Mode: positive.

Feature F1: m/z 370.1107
370.111|50 precursor;355.088|16 C19H17NO4S+•;325.330|10;324.326|38;291.126|7;290.131|4;285.010|5;268.264|22;204.098|8;203.094|100 C12H13NO2+•;202.087|5 C12H12NO2+;188.071|7 C11H10NO2+;186.092|14 C12H12NO+;175.099|12;174.092|58;172.076|9 C11H10NO+;171.104|39;170.097|8;160.076|25 C10H10NO+;156.081|5 C11H10N+;147.117|8 C11H15+;135.117|5 C10H15+;132.081|10 C9H10N+;123.117|6;123.081|6 C8H11O+;121.102|5 C9H13+;119.086|6 C9H11+;109.102|11 C8H13+;101.060|4 C5H9O2+;95.086|11 C7H11+;91.059|6 C4H11S+;83.086|6 C6H11+;81.071|7 C6H9+;71.086|6 C5H11+;69.071|7 C5H9+;57.071|15 C4H9+
ID: Ion formula probably C20H20NO4S+. Confidence 0.56. It comes off at 1707 s.

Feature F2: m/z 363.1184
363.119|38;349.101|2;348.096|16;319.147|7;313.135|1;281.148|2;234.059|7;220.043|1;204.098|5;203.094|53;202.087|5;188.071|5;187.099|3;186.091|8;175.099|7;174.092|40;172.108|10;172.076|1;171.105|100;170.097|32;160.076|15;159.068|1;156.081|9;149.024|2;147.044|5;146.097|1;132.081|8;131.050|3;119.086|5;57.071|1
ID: Low-mass fragments fit 132.081 C9H10N+. It comes off at 1742 s.

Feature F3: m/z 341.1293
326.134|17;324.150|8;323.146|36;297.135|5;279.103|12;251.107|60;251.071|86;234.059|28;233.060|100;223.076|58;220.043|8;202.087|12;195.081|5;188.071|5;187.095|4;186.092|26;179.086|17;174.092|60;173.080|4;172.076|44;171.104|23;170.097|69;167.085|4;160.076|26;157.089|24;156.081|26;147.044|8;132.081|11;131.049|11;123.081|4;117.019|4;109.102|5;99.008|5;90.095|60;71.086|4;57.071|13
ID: Ion formula probably C17H22N2NaO2S+. Another ion of the same compound would help confirm this. It comes off at 1743 s.

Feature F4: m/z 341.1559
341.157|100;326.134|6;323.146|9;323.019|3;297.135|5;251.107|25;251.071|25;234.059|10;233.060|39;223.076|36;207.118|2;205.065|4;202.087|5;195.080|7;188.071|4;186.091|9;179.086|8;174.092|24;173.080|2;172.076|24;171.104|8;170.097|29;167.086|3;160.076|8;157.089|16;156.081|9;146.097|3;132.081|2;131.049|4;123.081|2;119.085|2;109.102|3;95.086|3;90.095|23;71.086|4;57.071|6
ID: Losses from the precursor: H2O to 323.146. Low-mass fragments fit 109.102 C8H13+, 95.086 C7H11+, 71.086 C5H11+, 57.071 C4H9+. It comes off at 1744 s.

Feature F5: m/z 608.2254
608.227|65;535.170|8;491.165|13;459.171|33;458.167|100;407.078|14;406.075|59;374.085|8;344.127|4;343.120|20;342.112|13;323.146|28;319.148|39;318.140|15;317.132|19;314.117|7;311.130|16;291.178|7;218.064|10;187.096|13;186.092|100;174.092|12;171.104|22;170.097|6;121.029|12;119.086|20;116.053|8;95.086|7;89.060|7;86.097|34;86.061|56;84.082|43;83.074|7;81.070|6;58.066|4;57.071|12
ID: Low-mass fragments fit 119.086 C9H11+, 95.086 C7H11+, 89.060 C4H9O2+, 86.097 C5H12N+, 86.061 C4H8NO+, 84.082 C5H10N+, 81.070 C6H9+, 57.071 C4H9+. Possible markers: 86.097 (leucine or isoleucine immonium), 84.082 (lysine or pipecolate immonium). It comes off at 1745 s.

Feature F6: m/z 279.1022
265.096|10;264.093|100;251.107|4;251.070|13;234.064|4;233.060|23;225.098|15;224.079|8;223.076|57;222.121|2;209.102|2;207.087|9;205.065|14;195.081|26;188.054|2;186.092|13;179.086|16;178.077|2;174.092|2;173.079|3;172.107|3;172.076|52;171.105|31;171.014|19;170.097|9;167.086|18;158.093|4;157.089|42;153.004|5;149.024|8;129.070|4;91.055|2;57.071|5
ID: Composition C18H15O3+; not identified further. A better scan would help confirm this. It comes off at 1749 s.

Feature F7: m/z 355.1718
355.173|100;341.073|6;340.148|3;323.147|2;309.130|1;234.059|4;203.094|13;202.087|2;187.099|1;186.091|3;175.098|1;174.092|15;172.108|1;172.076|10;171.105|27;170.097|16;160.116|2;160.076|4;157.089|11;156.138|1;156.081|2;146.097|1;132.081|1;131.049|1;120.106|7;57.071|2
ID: Ranked ion formulas (unconfirmed): C13H27N2O9+ (score 0.21, explains 73%). Low-mass fragments fit 146.097 C10H12N+, 132.081 C9H10N+, 57.071 C4H9+. It comes off at 1752 s.

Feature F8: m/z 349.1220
334.136|25;317.132|18;303.117|11 C16H19N2O2S+;234.058|20;221.051|8;214.131|13;213.128|6 C15H17O+;202.123|5;202.087|6 C12H12NO2+;187.098|7 C9H15O4+;186.092|30 C12H12NO+;174.092|31;173.080|9;172.076|100 C11H10NO+;171.105|32;170.097|61;165.091|17 C10H13O2+;158.092|5;157.089|84 C11H11N+•;153.055|5 C8H9O3+;146.097|6 C10H12N+;120.089|17;119.086|40 C9H11+;114.092|70 C6H12NO+;91.055|7 C7H7+;84.081|8 C5H10N+;82.066|5 C5H8N+;70.066|7 C4H8N+
ID: Ion formula probably C17H21N2O4S+. The call may need more than this one scan. Confidence 0.68. It comes off at 1752 s.
Structure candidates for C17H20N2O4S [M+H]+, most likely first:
- 35% CN(C)c1cccc2c(S(=O)(=O)N3CCCC3C(=O)O)cccc12
- 65% something else

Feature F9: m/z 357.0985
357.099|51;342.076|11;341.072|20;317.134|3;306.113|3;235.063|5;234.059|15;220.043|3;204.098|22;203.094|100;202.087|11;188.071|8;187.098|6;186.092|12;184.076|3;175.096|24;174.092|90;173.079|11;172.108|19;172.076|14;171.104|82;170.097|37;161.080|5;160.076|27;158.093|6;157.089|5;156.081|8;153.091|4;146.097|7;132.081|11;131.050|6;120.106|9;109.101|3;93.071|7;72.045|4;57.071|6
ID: Ranked ion formulas (unconfirmed): C20H13N4O3+ (score 0.13, explains 72%). Low-mass fragments fit 158.093 C6H12N3O2+, 146.097 C10H12N+, 132.081 C9H10N+, 93.071 C7H9+, 57.071 C4H9+. It comes off at 1755 s.

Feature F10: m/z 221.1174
221.117|97 precursor;205.056|9;203.107|5 C13H15O2+;203.040|5;193.123|31 C12H17O2+;189.079|8;185.035|9;179.107|8 C11H15O2+;175.112|41 C12H15O+;173.080|8;172.076|100;165.091|4 C10H13O2+;165.055|45 C9H9O3+;161.096|17 C11H13O+;160.076|9;157.089|13;157.029|6;156.081|14;151.112|7 C10H15O+;147.117|5 C11H15+;137.096|4 C9H13O+;137.060|30 C8H9O2+;133.102|11 C10H13+;125.060|5 C7H9O2+;121.102|4;119.086|4 C9H11+;116.053|5;109.102|5 C8H13+;95.086|5 C7H11+;85.029|76 C4H5O2+;83.086|5 C6H11+;81.071|5 C6H9+;69.071|5 C5H9+;57.071|33 C4H9+;57.034|4;56.966|5
ID: Ion formula probably C13H17O3+. Confidence 0.64. It comes off at 1755 s.

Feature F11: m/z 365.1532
365.154|37 precursor;350.129|6;343.157|6;325.145|7;321.185|5;320.152|11;319.148|41;303.175|4;291.139|18;277.123|49 C11H21N2O4S+;252.069|4 C12H14NO3S+;249.128|25 C10H21N2O3S+;234.059|12 C12H12NO2S+;233.134|6 C10H21N2O2S+;231.102|18;213.091|48;202.087|6 C12H12NO2+;200.083|5;199.181|5;186.091|7 C12H12NO+;174.092|25;172.076|21 C11H10NO+;171.104|11;170.097|26;165.091|6 C10H13O2+;157.101|4 C12H13+;157.089|11 C11H11N+•;153.055|18 C8H9O3+;139.076|5 C8H11O2+;119.086|100 C9H11+;105.070|26 C8H9+;105.034|41 C7H5O+;91.055|5 C7H7+;86.097|11 C5H12N+;84.081|4;57.071|5 C4H9+
ID: Ion C18H25N2O4S+, likely [M+H]+ of C18H24N2O4S; structure open. Confidence 0.74. It comes off at 1788 s.
Structure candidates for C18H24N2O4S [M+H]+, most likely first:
- 38% CC(C)CC(NS(=O)(=O)c1cccc2c(N(C)C)cccc12)C(=O)O
- 16% CCCCC(NS(=O)(=O)c1cccc2c(N(C)C)cccc12)C(=O)O
- 46% something else

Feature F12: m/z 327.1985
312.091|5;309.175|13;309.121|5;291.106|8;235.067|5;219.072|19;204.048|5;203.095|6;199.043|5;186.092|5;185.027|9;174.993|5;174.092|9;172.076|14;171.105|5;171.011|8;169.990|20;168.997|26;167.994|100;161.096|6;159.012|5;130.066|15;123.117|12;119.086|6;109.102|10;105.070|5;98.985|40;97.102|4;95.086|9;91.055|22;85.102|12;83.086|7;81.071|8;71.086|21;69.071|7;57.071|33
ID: Low-mass fragments fit 123.117 C9H15+, 119.086 C9H11+, 109.102 C8H13+, 105.070 C8H9+, 95.086 C7H11+, 91.055 C7H7+, 85.102 C6H13+, 83.086 C6H11+, 81.071 C6H9+, 71.086 C5H11+, 69.071 C5H9+, 57.071 C4H9+. Possible markers: 91.055 (benzyl or tropylium). It comes off at 1788 s.

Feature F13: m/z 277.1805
277.180|5 precursor;250.131|6;249.128|34;235.112|1;233.133|3;231.117|5;222.120|1;221.117|9 C13H17O3+;218.109|6;216.094|4;203.107|1;200.083|3;199.076|2;193.123|1;186.092|10;179.107|2;172.116|4;171.104|6;171.081|6;165.055|3;161.097|3;157.050|3;156.139|2;143.086|2;119.086|1;116.053|7;106.037|5;105.070|2;105.034|100 C7H5O+;95.086|1;91.055|7 C7H7+;88.022|1;59.991|1;57.071|12 C4H9+
ID: Ion C17H25O3+, likely [M+H]+ of C17H24O3; structure open. Confidence 0.80. It comes off at 1790 s.

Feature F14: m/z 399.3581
311.295|70 C20H39O2+;297.299|15;296.295|100 C19H38NO+;252.069|4;234.059|7;203.094|3;202.087|7;199.074|3;186.092|4;175.095|3;174.092|29;172.076|18;171.104|6;170.097|9;157.089|3;151.097|3;146.096|3;133.086|2;123.117|3;123.081|4;120.081|9 C8H10N+;119.086|4 C9H11+;116.053|3;109.102|6 C8H13+;107.071|2;101.060|3;97.102|3;95.086|5 C7H11+;89.060|15;85.102|5 C6H13+;83.086|5 C6H11+;81.071|3;71.086|8 C5H11+;69.071|3;57.071|17 C4H9+;55.055|3
ID: Ion C23H47N2O3+, likely [M+H]+ of C23H46N2O3; structure open. Confidence 0.78. It comes off at 1792 s.

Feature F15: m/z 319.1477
319.148|100 precursor;304.124|2 C16H20N2O2S+•;221.051|2;186.092|2 C12H12NO+;173.080|1;172.076|20 C11H10NO+;171.105|7;170.097|2;158.092|2;157.089|22 C11H11N+•;84.082|14 C5H10N+ tetrahydropyridinium (piperidine type)
ID: Likely N,N-dimethyl-5-piperidin-1-ylsulfonylnaphthalen-1-amine, CN(C)c1cccc2c(S(=O)(=O)N3CCCCC3)cccc12 (C17H22N2O2S, [M+H]+). Likely class: Naphthalenes. Confidence 0.74. It comes off at 1794 s.
Structure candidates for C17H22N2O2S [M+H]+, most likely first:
- 74% N,N-dimethyl-5-piperidin-1-ylsulfonylnaphthalen-1-amine, CN(C)c1cccc2c(S(=O)(=O)N3CCCCC3)cccc12
- 26% something else

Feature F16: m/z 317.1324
317.132|100 precursor;302.109|5;235.067|2;234.058|1;221.050|1;220.079|3;218.064|2;203.094|10 C12H13NO2+•;188.072|1;186.092|53 C12H12NO+;175.099|1;174.092|6;172.107|2;172.076|6 C11H10NO+;171.105|54;170.097|5;160.076|3 C10H10NO+;157.089|5;132.081|1;98.061|3 C5H8NO+;84.081|4 C5H10N+;83.074|9;82.066|2 C5H8N+;57.071|1
ID: Ion C17H21N2O2S+, likely [M+H]+ of C17H20N2O2S; structure open. Likely class: Naphthalenes. Confidence 0.82. It comes off at 1794 s.

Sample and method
Source given for the study: environmental samples
Study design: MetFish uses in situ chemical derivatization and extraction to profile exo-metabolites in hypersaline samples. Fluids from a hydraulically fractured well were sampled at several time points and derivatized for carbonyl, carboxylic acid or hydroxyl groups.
Sample metadata: material: fracking fluid; method: amino acid targeted analysis
Dataset: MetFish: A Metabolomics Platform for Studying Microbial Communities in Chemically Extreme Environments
